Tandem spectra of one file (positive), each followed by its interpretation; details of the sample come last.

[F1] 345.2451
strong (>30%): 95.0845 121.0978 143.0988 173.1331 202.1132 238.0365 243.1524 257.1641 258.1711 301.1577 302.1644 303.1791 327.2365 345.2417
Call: The ion is C22H33O3+. A better scan would help confirm this. Some main peaks are unassigned, so the spectrum may be mixed. Retention time: 4.4 min.

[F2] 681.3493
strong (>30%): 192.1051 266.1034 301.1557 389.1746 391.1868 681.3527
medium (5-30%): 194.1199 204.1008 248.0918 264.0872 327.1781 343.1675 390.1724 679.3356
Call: Ion formula probably C36H49N4O9+. Confidence 0.57. Retention time: 4.6 min.
Fragment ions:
m/z 681.3527 C36H49N4O9+ precursor
m/z 266.1034 C13H16NO5+
m/z 264.0872 C13H14NO5+
m/z 248.0918 C13H14NO4+
m/z 204.1008 C12H14NO2+

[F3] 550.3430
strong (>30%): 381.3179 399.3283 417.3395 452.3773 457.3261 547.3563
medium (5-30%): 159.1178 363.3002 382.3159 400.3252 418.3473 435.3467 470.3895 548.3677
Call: Ion formula probably C27H52NO8S+. Likely class: Steroids and steroid derivatives. Confidence 0.58. Retention time: 5.0 min.
Fragment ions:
m/z 452.3773 C27H50NO4+ (loss of H2O4S)
m/z 435.3467 C24H51O4S+
m/z 417.3395 C24H49O3S+
m/z 399.3283 C24H47O2S+
m/z 382.3159 C23H44NOS+
m/z 381.3179 C24H45OS+
m/z 159.1178 C12H15+

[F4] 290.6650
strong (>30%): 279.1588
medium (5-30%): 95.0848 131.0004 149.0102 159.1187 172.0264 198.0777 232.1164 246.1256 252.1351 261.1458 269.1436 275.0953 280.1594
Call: No annotation. Retention time: 5.3 min.

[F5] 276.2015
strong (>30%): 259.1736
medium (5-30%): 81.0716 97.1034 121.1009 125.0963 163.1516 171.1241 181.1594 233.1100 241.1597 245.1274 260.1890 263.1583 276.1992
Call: Ion formula probably C14H30NO2S+. A better scan would help confirm this. Confidence 0.72. Retention time: 5.4 min.
Fragment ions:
m/z 276.1992 C14H30NO2S+ precursor
m/z 259.1736 C14H27O2S+ (loss of NH3)
m/z 241.1597 C14H25OS+ (loss of H2O + NH3)
m/z 181.1594 C12H21O+ (loss of C2H9NOS)
m/z 125.0963 C8H13O+
m/z 121.1009 C9H13+
m/z 81.0716 C6H9+

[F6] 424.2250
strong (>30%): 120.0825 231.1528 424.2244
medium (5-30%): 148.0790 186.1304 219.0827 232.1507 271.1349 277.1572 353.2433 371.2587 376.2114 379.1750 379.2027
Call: Ion formula probably C24H30N3O4+. A better scan would help confirm this. Some main peaks are unassigned, so the spectrum may be mixed. Retention time: 6.0 min.

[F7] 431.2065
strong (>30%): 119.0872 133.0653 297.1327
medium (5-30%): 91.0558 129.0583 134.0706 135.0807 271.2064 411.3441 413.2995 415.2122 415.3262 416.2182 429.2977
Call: Ion formula probably C24H31O7+. Confidence 0.83. Retention time: 6.1 min.
Fragment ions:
m/z 297.1327 C15H21O6+
m/z 271.2064 C19H27O+
m/z 135.0807 C9H11O+
m/z 133.0653 C9H9O+
m/z 119.0872 C9H11+
m/z 91.0558 C7H7+

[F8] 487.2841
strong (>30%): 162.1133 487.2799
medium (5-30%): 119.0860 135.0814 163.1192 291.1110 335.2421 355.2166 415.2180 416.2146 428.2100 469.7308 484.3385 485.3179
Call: Neutral losses: C3H9N to 428.2100. Fragments with one fitting formula: 119.0860 C9H11+. Retention time: 6.5 min.

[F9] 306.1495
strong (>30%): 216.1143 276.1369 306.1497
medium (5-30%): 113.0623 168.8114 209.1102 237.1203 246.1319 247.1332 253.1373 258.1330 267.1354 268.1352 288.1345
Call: Neutral losses: CH2O to 276.1369. Retention time: 7.0 min.

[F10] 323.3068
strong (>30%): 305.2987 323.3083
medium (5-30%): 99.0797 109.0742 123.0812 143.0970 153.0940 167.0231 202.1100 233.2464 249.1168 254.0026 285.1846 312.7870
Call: Ion formula probably C20H39N2O+. A better scan would help confirm this. Retention time: 7.6 min.

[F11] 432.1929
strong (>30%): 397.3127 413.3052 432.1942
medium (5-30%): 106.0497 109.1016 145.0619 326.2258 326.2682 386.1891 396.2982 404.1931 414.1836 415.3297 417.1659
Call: Neutral losses: H2O to 414.1836, CH2O2 to 386.1891. Fragments with one fitting formula: 109.1016 C8H13+, 106.0497 C3H8NO3+. Retention time: 7.6 min.

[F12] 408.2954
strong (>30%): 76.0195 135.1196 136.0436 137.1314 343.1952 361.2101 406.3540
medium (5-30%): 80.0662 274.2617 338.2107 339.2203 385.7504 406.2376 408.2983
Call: Ion formula probably C24H42NO2S+. A better scan would help confirm this. Some main peaks are unassigned, so the spectrum may be mixed. Retention time: 8.2 min.

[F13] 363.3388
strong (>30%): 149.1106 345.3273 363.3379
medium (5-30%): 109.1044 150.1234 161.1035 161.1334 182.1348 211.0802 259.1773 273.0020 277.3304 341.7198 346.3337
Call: Ion formula probably C23H43N2O+. A better scan would help confirm this. Retention time: 8.4 min.

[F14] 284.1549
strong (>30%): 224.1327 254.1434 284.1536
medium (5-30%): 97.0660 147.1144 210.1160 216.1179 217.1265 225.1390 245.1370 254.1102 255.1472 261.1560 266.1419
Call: Neutral losses: CH2O to 254.1434, C2H4O2 to 224.1327. Retention time: 8.7 min.

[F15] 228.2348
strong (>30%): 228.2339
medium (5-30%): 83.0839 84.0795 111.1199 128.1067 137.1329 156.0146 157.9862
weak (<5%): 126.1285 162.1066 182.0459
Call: Ion formula probably C14H30NO+. A better scan would help confirm this. Retention time: 9.8 min.

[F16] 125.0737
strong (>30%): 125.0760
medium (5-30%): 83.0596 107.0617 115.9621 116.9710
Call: Likely inorganic or metal-containing ion. Confidence 0.80. Retention time: 11.0 min.

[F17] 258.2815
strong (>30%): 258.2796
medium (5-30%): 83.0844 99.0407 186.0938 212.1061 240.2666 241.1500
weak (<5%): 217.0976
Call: Ion formula probably C16H36NO+. A better scan would help confirm this. Retention time: 11.1 min.

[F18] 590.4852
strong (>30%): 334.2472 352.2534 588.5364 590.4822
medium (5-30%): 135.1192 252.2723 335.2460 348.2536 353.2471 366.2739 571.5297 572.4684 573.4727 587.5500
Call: Ion formula probably C33H68NO5S+. Retention time: 11.7 min.

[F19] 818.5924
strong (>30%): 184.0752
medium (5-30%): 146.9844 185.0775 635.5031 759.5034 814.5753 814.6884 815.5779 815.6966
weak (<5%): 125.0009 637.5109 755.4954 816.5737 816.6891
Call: Likely the lipid PC 36:2;O2 (C44H84NO10P, [M+H]+). Confidence 0.75. Retention time: 11.8 min.
Fragment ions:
m/z 146.9844 C4H4O4P+

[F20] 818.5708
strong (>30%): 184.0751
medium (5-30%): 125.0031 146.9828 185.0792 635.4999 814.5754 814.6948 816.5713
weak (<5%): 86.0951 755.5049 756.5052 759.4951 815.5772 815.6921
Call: Ion formula probably C47H81NO8P+. Retention time: 12.0 min.
Fragment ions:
m/z 759.4951 C44H72O8P+ (loss of C3H9N)
m/z 755.5049 C45H72O7P+ (loss of C2H9NO)
m/z 146.9828 C4H4O4P+
m/z 86.0951 C5H12N+

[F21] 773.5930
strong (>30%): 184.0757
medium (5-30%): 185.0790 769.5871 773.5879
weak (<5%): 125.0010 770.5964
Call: Ion formula probably C43H83NO8P+. Retention time: 12.3 min.

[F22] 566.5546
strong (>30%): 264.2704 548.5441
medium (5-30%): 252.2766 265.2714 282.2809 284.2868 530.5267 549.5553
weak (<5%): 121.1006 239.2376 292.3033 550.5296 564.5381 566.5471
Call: A weak lead: Cer 36:1;O2, C36H71NO3, [M+H]+. Confidence 0.65. Retention time: 12.5 min.
Fragment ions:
m/z 566.5471 C36H72NO3+ precursor
m/z 548.5441 C36H70NO2+ (loss of H2O)
m/z 530.5267 C36H68NO+ (loss of 2 H2O)
m/z 282.2809 C18H36NO+
m/z 264.2704 C18H34N+
m/z 239.2376 C16H31O+

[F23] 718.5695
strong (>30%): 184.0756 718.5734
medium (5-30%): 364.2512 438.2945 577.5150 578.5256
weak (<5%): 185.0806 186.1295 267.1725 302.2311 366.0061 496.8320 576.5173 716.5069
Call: C40H81NO7P+; most likely C40H80NO7P as [M+H]+. No structure assigned. Likely class: Glycerophospholipids. Confidence 0.90. Retention time: 12.8 min.
Fragment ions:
m/z 718.5734 C40H81NO7P+ precursor
m/z 578.5256 C33H73NO4P+
m/z 438.2945 C21H45NO6P+
m/z 364.2512 C21H34NO4+
m/z 186.1295 C13H16N+
m/z 184.0756 C12H10NO+

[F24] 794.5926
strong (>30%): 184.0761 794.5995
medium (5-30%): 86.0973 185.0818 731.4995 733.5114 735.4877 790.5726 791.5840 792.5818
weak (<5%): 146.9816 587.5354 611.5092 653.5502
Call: A weak lead: PC 34:0;O2, C42H84NO10P, [M+H]+. Confidence 0.58. Retention time: 12.9 min.
Fragment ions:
m/z 794.5995 C42H85NO10P+ precursor
m/z 653.5502 C36H78O7P+
m/z 184.0761 C12H10NO+
m/z 86.0973 C5H12N+

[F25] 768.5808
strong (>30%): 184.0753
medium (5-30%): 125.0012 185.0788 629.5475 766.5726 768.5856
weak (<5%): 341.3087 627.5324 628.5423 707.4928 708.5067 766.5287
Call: Ion formula probably C44H83NO7P+. A better scan would help confirm this. Confidence 0.78. Retention time: 12.9 min.
Fragment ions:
m/z 768.5856 C44H83NO7P+ precursor
m/z 184.0753 C12H10NO+
m/z 125.0012 C2H6O4P+

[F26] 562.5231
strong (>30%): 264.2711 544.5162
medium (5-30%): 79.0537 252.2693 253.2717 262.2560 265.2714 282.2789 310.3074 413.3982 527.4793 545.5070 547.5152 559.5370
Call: C36H68NO3+; most likely C36H67NO3 as [M+H]+. No structure assigned. Retention time: 13.3 min.

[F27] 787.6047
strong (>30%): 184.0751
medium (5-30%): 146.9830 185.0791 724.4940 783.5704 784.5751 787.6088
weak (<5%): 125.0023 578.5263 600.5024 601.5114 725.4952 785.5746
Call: Ion formula probably C44H85NO8P+. Likely class: Glycerophospholipids. What was isolated is the M+1 isotope of that ion. Confidence 0.87. Retention time: 13.6 min.

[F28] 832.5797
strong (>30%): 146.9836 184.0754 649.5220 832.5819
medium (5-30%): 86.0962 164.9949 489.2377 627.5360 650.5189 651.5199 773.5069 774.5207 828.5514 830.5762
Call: Ion formula probably C46H84NNaO8P+. Likely class: Glycerophospholipids. Confidence 0.61. Retention time: 13.6 min.
Fragment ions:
m/z 832.5819 C46H84NNaO8P+ precursor
m/z 773.5069 C43H75NaO8P+ (loss of C3H9N)
m/z 489.2377 C25H39NaO6P+
m/z 184.0754 C12H10NO+
m/z 146.9836 C4H4O4P+
m/z 86.0962 C5H12N+

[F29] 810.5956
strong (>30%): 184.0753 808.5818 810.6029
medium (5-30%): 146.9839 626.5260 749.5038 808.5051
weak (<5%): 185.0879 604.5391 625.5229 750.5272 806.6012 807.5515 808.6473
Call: C46H85NO8P+; most likely C46H84NO8P as [M+H]+. No structure assigned. Likely class: Glycerophospholipids. Confidence 0.90. Retention time: 14.4 min.
Fragment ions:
m/z 810.6029 C46H85NO8P+ precursor
m/z 604.5391 C35H75NO4P+
m/z 146.9839 C4H4O4P+

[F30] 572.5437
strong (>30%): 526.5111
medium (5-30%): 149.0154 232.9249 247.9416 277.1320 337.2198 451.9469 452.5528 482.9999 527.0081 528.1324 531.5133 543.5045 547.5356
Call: Ranked ion formulas (unconfirmed): C38H70NO2+, score 0.10. Retention time: 15.0 min.

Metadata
Organism: Mus musculus
MS platform: maXis
Time: 11 months
Genotype: Cd8a knockout
Method: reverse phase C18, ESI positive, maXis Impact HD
Antibiotics: none
Material: feces
Extract: ethanol-water (9:1)
Strain: C57Bl/6
Treatment: high-fat diet
Health: NASH, HCC, CD8KO
Data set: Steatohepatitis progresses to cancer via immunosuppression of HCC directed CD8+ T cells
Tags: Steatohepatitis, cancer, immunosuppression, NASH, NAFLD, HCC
